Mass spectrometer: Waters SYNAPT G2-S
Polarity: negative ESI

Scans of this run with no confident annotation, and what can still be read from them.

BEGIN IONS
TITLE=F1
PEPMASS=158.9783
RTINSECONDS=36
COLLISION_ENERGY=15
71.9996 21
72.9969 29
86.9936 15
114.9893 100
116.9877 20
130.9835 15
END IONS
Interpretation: Mass differences fit CO to 130.9835, CO2 to 114.9893.

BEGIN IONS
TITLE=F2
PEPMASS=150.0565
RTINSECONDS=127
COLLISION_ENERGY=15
108.0334 56
121.0310 100 C7H5O2- (CH3N lost)
END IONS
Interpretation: Ion formula probably C8H8NO2-. Possibly formed in the source.

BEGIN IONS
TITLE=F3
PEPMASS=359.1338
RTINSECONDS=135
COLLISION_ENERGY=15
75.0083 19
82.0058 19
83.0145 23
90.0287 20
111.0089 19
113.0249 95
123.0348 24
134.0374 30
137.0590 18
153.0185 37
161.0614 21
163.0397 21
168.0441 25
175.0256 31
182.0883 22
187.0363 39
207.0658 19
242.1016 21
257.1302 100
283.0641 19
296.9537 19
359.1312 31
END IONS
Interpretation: Ion formula probably C16H23O9-. This scan alone may not settle the call.
